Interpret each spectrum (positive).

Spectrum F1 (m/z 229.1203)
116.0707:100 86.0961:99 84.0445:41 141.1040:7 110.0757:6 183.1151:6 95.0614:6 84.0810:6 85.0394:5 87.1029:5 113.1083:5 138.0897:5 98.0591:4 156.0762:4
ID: Likely formula C10H16N2O4 ([M+H]+, ion C10H17N2O4+). Likely class: Carboxylic acids and derivatives. RT 122 s.
Annotated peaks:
m/z 84.0445 C4H6NO+
m/z 84.0810 C5H10N+
m/z 85.0394 C3H5N2O+
m/z 86.0961 C5H12N+
m/z 95.0614 C5H7N2+
m/z 113.1083 C6H13N2+
m/z 116.0707 C5H10NO2+

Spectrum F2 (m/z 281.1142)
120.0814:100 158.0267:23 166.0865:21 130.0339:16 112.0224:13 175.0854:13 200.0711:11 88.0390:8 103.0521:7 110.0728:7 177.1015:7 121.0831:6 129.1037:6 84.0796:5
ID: [M+H]+ of C13H16N2O5; a weak lead is Asp-Phe, NC(CC(=O)O)C(=O)NC(Cc1ccccc1)C(=O)O or something close to it. Likely class: Carboxylic acids and derivatives. RT 123 s.
Chance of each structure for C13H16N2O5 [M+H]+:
Asp-Phe, NC(CC(=O)O)C(=O)NC(Cc1ccccc1)C(=O)O (0.56)
H-phe-asp-oh, NC(Cc1ccccc1)C(=O)NC(CC(=O)O)C(=O)O (0.12)
O=C(O)NCCC(=O)NC(Cc1ccccc1)C(=O)O (in silico) (0.04)
other (0.28)
Annotated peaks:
m/z 88.0390 C3H6NO2+
m/z 120.0814 C8H10N+
m/z 166.0865 C9H12NO2+
m/z 177.1015 C10H13N2O+
m/z 200.0711 C12H10NO2+

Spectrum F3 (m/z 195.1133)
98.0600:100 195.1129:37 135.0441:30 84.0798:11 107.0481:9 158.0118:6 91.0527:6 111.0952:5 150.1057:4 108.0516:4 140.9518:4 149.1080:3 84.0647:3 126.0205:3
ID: Composition C10H15N2O2+; not identified further. A better scan would help confirm this. RT 124 s.
Annotated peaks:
m/z 98.0600 C5H8NO+
m/z 135.0441 C8H7O2+
m/z 195.1129 precursor

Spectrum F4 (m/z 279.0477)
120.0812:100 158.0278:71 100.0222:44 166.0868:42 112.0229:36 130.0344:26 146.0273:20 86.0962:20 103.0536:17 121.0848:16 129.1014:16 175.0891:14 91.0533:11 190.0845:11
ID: Small ions: 103.0536 C8H7+. No formula scored well. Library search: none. RT 125 s.

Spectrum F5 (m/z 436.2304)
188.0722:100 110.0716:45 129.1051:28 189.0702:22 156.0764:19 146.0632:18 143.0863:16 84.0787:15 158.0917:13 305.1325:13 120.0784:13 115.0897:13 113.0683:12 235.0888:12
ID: Small ions: 158.0917 C6H12N3O2+, 156.0764 C6H10N3O2+, 143.0863 C11H11+. No formula scored well. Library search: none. RT 126 s.

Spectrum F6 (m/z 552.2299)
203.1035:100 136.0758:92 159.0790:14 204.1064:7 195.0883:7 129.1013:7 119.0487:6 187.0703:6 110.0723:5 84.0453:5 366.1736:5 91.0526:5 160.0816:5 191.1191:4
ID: [M+H]+ of C24H33N5O10; a weak lead is CC(NC(=O)C(N)CC(=O)O)C(=O)NC(Cc1ccc(O)cc1)C(=O)N1CCCC1C(=O)NC(CO)C(=O)O or something close to it. RT 127 s.
Chance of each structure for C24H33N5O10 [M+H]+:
CC(NC(=O)C(N)CC(=O)O)C(=O)NC(Cc1ccc(O)cc1)C(=O)N1CCCC1C(=O)NC(CO)C(=O)O (0.51)
other (0.49)
Annotated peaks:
m/z 84.0453 C4H6NO+
m/z 119.0487 C8H7O+
m/z 136.0758 C8H10NO+
m/z 159.0790 C9H9N3+•
m/z 191.1191 C11H15N2O+
m/z 195.0883 C8H11N4O2+
m/z 203.1035 C8H15N2O4+

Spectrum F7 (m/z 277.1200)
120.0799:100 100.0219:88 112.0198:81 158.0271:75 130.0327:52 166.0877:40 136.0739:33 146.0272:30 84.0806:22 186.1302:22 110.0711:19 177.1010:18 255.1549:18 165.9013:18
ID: Ion formula probably C14H17N2O4+. A better scan would help confirm this. Much of the strong signal is not assigned to this ion. RT 127 s.

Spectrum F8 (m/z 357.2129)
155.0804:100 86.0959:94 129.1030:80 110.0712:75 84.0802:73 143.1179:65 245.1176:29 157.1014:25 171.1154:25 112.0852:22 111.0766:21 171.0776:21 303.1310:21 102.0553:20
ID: Ion formula probably C16H29N4O5+. A better scan would help confirm this. RT 129 s.
Annotated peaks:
m/z 84.0802 C5H10N+
m/z 86.0959 C5H12N+
m/z 102.0553 C4H8NO2+
m/z 110.0712 C5H8N3+
m/z 129.1030 C6H13N2O+
m/z 143.1179 C7H15N2O+
m/z 157.1014 C12H13+
m/z 171.0776 C7H11N2O3+

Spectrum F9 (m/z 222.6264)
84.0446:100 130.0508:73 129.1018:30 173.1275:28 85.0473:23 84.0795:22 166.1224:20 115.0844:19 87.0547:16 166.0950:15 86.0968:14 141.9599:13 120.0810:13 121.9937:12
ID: No formula scored well. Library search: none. RT 129 s.

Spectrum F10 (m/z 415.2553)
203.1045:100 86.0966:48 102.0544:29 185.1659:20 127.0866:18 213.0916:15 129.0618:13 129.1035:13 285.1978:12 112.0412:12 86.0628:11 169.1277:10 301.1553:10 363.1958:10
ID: Small ions: 102.0544 C4H8NO2+, 86.0966 C5H12N+. Commonly read as 86.0966 (leucine or isoleucine immonium), though other structures fit. No formula scored well. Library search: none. RT 130 s.

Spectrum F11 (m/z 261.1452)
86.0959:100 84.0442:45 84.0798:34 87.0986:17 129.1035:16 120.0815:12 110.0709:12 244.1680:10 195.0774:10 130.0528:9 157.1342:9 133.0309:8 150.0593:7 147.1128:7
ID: Likely gamma-Glutamylleucine, CC(C)CC(NC(=O)CCC(N)C(=O)O)C(=O)O or a close isomer (C11H20N2O5, [M+H]+). Likely class: Carboxylic acids and derivatives. RT 130 s.
Chance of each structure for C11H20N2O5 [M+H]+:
gamma-Glutamylleucine, CC(C)CC(NC(=O)CCC(N)C(=O)O)C(=O)O (0.43)
gamma-Glu-Ile, CCC(C)C(NC(=O)CCC(N)C(=O)O)C(=O)O (0.11)
other (0.46)
Annotated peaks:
m/z 84.0442 C4H6NO+
m/z 86.0959 C5H12N+
m/z 120.0815 C8H10N+
m/z 147.1128 C6H15N2O2+
m/z 157.1342 C8H17N2O+
m/z 195.0774 C9H11N2O3+

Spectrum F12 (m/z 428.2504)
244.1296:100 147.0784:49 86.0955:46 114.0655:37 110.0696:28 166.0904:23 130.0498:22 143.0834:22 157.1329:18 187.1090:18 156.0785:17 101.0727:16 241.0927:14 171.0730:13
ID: Ion formula probably C19H34N5O6+. RT 131 s.
Annotated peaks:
m/z 114.0655 C4H8N3O+
m/z 130.0498 C5H8NO3+
m/z 147.0784 C8H9N3+•
m/z 157.1329 C8H17N2O+
m/z 187.1090 C8H15N2O3+
m/z 241.0927 C9H13N4O4+
m/z 244.1296 C10H18N3O4+

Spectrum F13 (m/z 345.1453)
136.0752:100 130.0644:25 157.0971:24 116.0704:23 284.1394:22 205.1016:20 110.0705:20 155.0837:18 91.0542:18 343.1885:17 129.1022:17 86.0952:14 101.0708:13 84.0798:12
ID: Ion formula probably C18H21N2O5+. RT 132 s.
Chance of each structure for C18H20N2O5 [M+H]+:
Tyr-Tyr, NC(Cc1ccc(O)cc1)C(=O)NC(Cc1ccc(O)cc1)C(=O)O (0.23)
other (0.77)
Annotated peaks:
m/z 91.0542 C7H7+
m/z 101.0708 C4H9N2O+
m/z 116.0704 C5H10NO2+
m/z 129.1022 C6H13N2O+
m/z 130.0644 C9H8N+
m/z 136.0752 C8H10NO+
m/z 157.0971 C7H13N2O2+
m/z 205.1016 C16H13+

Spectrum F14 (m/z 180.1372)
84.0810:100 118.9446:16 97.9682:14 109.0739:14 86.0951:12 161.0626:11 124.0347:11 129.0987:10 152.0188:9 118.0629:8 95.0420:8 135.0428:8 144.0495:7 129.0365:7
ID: Small ions: 84.0810 C5H10N+. Commonly read as 84.0810 (lysine or pipecolate immonium), though other structures fit. No formula scored well. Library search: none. RT 132 s.

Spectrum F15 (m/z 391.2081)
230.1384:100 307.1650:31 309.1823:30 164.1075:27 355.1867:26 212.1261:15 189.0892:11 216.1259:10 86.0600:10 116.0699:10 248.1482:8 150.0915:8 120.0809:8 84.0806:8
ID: Likely formula C17H30N2O8 ([M+H]+, ion C17H31N2O8+). A better scan would help confirm this. RT 133 s.
Chance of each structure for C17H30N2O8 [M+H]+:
CC(C)CC(NCC(=O)C(O)C(O)C(O)CO)C(=O)N1CCCC1C(=O)O (in silico) (0.16)
other (0.84)
Annotated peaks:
m/z 84.0806 C5H10N+
m/z 86.0600 C4H8NO+
m/z 116.0699 C5H10NO2+
m/z 120.0809 C8H10N+
m/z 150.0915 C9H12NO+
m/z 164.1075 C10H14NO+
m/z 230.1384 C11H20NO4+
m/z 248.1482 C11H22NO5+
m/z 307.1650 C16H23N2O4+
m/z 309.1823 C16H25N2O4+
m/z 355.1867 C17H27N2O6+

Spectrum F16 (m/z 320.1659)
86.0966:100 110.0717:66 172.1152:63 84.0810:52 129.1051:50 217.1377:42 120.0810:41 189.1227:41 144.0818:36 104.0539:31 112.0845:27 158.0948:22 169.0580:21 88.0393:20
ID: Small ions: 144.0818 C10H10N+, 120.0810 C8H10N+, 88.0393 C3H6NO2+, 86.0966 C5H12N+, 84.0810 C5H10N+. Commonly read as 120.0810 (phenylalanine immonium), 86.0966 (leucine or isoleucine immonium), 84.0810 (lysine or pipecolate immonium), though other structures fit. No formula scored well. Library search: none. RT 133 s.

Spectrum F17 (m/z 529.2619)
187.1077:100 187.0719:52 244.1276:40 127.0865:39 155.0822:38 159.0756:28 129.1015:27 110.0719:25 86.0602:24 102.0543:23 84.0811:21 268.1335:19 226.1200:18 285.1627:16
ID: Small ions: 102.0543 C4H8NO2+, 86.0602 C4H8NO+, 84.0811 C5H10N+. Commonly read as 84.0811 (lysine or pipecolate immonium), though other structures fit. No formula scored well. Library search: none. RT 134 s.

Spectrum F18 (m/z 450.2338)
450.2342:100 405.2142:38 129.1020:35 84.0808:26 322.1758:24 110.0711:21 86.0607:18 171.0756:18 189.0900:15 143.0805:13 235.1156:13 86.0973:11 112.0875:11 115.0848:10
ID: Likely formula C19H33N5O6 ([M+Na]+, ion C19H33N5NaO6+). This ion alone may not settle the call. RT 134 s.
Annotated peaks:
m/z 84.0808 C5H10N+
m/z 86.0607 C4H8NO+
m/z 86.0973 C5H12N+
m/z 110.0711 C5H8N3+
m/z 112.0875 C5H10N3+
m/z 129.1020 C6H13N2O+
m/z 171.0756 C7H11N2O3+
m/z 235.1156 C9H16N4NaO2+
m/z 450.2342 precursor

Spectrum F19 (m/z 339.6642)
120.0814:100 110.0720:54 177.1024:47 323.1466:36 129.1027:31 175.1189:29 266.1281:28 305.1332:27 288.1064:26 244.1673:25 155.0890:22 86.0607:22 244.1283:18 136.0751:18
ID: Small ions: 129.1027 C6H13N2O+, 120.0814 C8H10N+, 86.0607 C4H8NO+. Commonly read as 120.0814 (phenylalanine immonium), though other structures fit. No formula scored well. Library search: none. RT 134 s.

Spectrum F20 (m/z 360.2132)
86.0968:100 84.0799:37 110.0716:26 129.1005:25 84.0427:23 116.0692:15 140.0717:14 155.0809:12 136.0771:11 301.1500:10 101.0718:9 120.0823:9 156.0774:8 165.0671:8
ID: Likely formula C16H29N3O6 ([M+H]+, ion C16H30N3O6+). A better scan would help confirm this. RT 134 s.
Annotated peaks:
m/z 84.0799 C5H10N+
m/z 86.0968 C5H12N+
m/z 101.0718 C4H9N2O+
m/z 110.0716 C5H8N3+
m/z 140.0717 C7H10NO2+
m/z 155.0809 C7H11N2O2+
m/z 156.0774 C6H10N3O2+

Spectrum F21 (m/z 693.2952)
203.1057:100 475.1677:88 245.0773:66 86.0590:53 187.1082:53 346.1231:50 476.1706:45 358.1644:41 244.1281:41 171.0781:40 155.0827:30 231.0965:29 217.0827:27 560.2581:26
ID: Formula candidates: C25H50N4O16P+ (96% of fragment height). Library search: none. RT 134 s.

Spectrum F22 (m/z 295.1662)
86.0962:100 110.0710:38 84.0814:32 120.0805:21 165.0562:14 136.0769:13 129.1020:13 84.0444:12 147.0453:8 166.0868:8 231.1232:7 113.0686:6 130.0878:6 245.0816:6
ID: Likely H-Leu-Tyr-OH, CC(C)CC(N)C(=O)NC(Cc1ccc(O)cc1)C(=O)O or a close isomer (C15H22N2O4, [M+H]+). Likely class: Carboxylic acids and derivatives. RT 135 s.
Chance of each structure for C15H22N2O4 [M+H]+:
H-Leu-Tyr-OH, CC(C)CC(N)C(=O)NC(Cc1ccc(O)cc1)C(=O)O (0.11)
2-(6-aminohexanoylamino)-3-(4-hydroxyphenyl)propanoic acid, NCCCCCC(=O)NC(Cc1ccc(O)cc1)C(=O)O (0.05)
other (0.84)
Annotated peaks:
m/z 84.0444 C4H6NO+
m/z 84.0814 C5H10N+
m/z 86.0962 C5H12N+
m/z 120.0805 C8H10N+
m/z 129.1020 C6H13N2O+
m/z 166.0868 C9H12NO2+

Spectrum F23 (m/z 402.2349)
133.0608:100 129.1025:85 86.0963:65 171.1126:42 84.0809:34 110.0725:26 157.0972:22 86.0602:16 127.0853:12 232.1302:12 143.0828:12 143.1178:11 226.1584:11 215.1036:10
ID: Likely formula C17H31N5O6 ([M+H]+, ion C17H32N5O6+). RT 136 s.
Annotated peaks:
m/z 84.0809 C5H10N+
m/z 86.0602 C4H8NO+
m/z 86.0963 C5H12N+
m/z 129.1025 C6H13N2O+
m/z 133.0608 C4H9N2O3+
m/z 143.1178 C7H15N2O+
m/z 157.0972 C7H13N2O2+
m/z 171.1126 C8H15N2O2+
m/z 215.1036 C9H15N2O4+
m/z 232.1302 C9H18N3O4+

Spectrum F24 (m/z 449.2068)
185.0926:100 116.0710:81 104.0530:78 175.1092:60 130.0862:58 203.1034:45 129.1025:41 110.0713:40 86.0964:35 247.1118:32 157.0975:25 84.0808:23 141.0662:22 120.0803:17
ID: [M+H]+ of C18H32N4O7S; a weak lead is CSCCC(NC(=O)C(NC(=O)C(N)C(C)O)C(C)O)C(=O)N1CCCC1C(=O)O or something close to it. Likely class: Carboxylic acids and derivatives. RT 141 s.
Chance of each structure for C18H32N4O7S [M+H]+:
CSCCC(NC(=O)C(NC(=O)C(N)C(C)O)C(C)O)C(=O)N1CCCC1C(=O)O (0.55)
other (0.45)
Annotated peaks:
m/z 84.0808 C5H10N+
m/z 86.0964 C5H12N+
m/z 104.0530 C4H10NS+
m/z 110.0713 C5H8N3+
m/z 116.0710 C5H10NO2+
m/z 120.0803 C8H10N+
m/z 129.1025 C6H13N2O+
m/z 130.0862 C6H12NO2+
m/z 141.0662 C6H9N2O2+
m/z 157.0975 C7H13N2O2+
m/z 185.0926 C8H13N2O3+
m/z 203.1034 C8H15N2O4+
m/z 247.1118 C10H19N2O3S+

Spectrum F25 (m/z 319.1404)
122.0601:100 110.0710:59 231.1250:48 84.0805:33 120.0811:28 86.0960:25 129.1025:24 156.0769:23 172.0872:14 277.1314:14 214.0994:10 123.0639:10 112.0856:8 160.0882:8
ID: Likely formula C15H18N4O4 ([M+H]+, ion C15H19N4O4+). Likely class: Carboxylic acids and derivatives. RT 141 s.
Annotated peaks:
m/z 84.0805 C5H10N+
m/z 86.0960 C5H12N+
m/z 110.0710 C5H8N3+
m/z 120.0811 C8H10N+
m/z 122.0601 C7H8NO+
m/z 129.1025 C6H13N2O+
m/z 156.0769 C6H10N3O2+
m/z 172.0872 C10H10N3+
m/z 231.1250 C12H15N4O+

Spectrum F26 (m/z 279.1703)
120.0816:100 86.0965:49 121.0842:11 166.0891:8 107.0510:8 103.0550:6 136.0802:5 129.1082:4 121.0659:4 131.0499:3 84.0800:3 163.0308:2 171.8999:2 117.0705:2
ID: Likely H-Ile-Phe, CCC(C)C(N)C(=O)NC(Cc1ccccc1)C(=O)O or a close isomer (C15H22N2O3, [M+H]+). RT 158 s.
Chance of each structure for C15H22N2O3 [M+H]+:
H-Leu-Phe-OH, CC(C)CC(N)C(=O)NC(Cc1ccccc1)C(=O)O (0.30)
H-Ile-Phe, CCC(C)C(N)C(=O)NC(Cc1ccccc1)C(=O)O (0.12)
other (0.58)
Annotated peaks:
m/z 86.0965 C5H12N+
m/z 103.0550 C8H7+
m/z 120.0816 C8H10N+

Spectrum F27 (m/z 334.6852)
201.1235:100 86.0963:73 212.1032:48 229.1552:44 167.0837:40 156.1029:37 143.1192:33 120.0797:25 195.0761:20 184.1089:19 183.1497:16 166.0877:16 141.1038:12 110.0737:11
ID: Small ions: 86.0963 C5H12N+. Commonly read as 86.0963 (leucine or isoleucine immonium), though other structures fit. No formula scored well. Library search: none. RT 159 s.

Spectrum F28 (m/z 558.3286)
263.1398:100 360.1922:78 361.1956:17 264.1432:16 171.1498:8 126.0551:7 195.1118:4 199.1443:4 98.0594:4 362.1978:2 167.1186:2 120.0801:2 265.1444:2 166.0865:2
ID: Likely CC(C)C(N)C(=O)NC(C(=O)N1CCCC1C(=O)N1CCCC1C(=O)NC(Cc1ccccc1)C(=O)O)C(C)C or a close isomer (C29H43N5O6, [M+H]+). Likely class: Polypeptides. RT 165 s.
Chance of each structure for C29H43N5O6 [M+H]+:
CC(C)C(N)C(=O)NC(C(=O)N1CCCC1C(=O)N1CCCC1C(=O)NC(Cc1ccccc1)C(=O)O)C(C)C (0.78)
other (0.22)
Annotated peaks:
m/z 98.0594 C5H8NO+
m/z 126.0551 C6H8NO2+
m/z 171.1498 C9H19N2O+
m/z 199.1443 C10H19N2O2+
m/z 263.1398 C14H19N2O3+
m/z 360.1922 C19H26N3O4+

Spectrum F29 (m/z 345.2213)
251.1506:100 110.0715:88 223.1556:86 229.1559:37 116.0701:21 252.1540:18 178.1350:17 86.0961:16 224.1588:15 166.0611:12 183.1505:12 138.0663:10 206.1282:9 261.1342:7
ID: Likely magnesium adduct ion: MgC13H34N2O5Na+. RT 166 s.

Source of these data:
MS platform: maXis
Preparation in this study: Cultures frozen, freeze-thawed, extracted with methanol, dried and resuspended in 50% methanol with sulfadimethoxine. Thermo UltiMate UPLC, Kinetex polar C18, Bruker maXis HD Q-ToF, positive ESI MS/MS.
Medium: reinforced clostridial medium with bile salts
Run type: medium control
Time: 72 h anaerobic incubation
Method: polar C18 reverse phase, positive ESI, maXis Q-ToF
Strain: Propionibacterium acnes HL036PA1
Extract: methanol
Dataset: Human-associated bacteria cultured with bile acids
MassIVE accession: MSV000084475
